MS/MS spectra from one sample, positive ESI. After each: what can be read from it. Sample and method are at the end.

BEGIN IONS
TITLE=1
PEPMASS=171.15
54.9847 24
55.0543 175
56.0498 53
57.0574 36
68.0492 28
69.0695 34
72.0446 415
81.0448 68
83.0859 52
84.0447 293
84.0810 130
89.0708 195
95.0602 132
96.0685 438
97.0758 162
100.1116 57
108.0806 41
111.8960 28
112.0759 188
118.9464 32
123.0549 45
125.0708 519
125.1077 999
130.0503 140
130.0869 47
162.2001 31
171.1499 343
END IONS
Low-mass fragments fit 125.1077 C7H13N2+, 112.0759 C6H10NO+, 100.1116 C6H14N+, 97.0758 C5H9N2+, 89.0708 C3H9N2O+, 84.0810 C5H10N+, 84.0447 C4H6NO+, 83.0859 C6H11+, 72.0446 C3H6NO+, 56.0498 C3H6N+, 55.0543 C4H7+. No formula scored well. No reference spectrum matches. Retention 6.9 min.

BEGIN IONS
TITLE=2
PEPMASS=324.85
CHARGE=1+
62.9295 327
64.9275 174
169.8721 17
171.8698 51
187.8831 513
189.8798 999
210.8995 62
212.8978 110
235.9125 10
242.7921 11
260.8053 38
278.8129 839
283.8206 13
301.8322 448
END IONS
Reads as inorganic or metal-containing ion. Estimated probability 0.80. Retention 6.9 min.

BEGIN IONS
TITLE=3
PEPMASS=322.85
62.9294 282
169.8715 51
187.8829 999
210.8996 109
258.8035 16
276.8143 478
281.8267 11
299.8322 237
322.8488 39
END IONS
Reads as inorganic or metal-containing ion. Estimated probability 0.80. Retention 6.9 min.

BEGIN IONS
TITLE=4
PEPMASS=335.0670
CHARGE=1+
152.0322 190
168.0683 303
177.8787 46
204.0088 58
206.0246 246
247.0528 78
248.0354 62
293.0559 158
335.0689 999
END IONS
No formula scored well. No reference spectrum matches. Retention 6.8 min.

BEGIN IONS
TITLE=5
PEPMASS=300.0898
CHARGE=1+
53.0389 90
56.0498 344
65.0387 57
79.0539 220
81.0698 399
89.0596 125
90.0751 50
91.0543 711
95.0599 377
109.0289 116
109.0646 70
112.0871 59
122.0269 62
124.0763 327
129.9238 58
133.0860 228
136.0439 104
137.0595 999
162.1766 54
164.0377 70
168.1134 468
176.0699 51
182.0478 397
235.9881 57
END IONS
Low-mass fragments fit 133.0860 C6H13O3+, 109.0646 C7H9O+, 109.0289 C6H5O2+, 95.0599 C5H7N2+, 91.0543 C7H7+, 89.0596 C4H9O2+, 81.0698 C6H9+, 79.0539 C6H7+, 65.0387 C5H5+, 56.0498 C3H6N+, 53.0389 C4H5+. No formula scored well. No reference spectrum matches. Retention 6.9 min.

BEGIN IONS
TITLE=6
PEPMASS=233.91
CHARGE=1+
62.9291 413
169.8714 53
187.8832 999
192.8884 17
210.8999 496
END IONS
Reads as inorganic or metal-containing ion. Estimated probability 0.80. Retention 6.8 min.

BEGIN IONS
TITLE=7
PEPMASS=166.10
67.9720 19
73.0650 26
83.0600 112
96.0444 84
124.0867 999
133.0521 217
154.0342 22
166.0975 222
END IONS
No formula scored well. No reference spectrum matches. Retention 6.8 min.

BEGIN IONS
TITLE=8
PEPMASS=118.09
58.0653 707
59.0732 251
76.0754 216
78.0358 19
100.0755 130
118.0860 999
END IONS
No formula scored well. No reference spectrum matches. Retention 6.9 min.

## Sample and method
Sample origin: Homo sapiens
MS platform: Q Exactive
This injection: smoking: ExSmoker; clinical group: resistant hypertension patients; material: urine; extract: chloroform/methanol/water (1:3:1); method: pHILIC, Q Exactive, positive mode MS/MS
Study: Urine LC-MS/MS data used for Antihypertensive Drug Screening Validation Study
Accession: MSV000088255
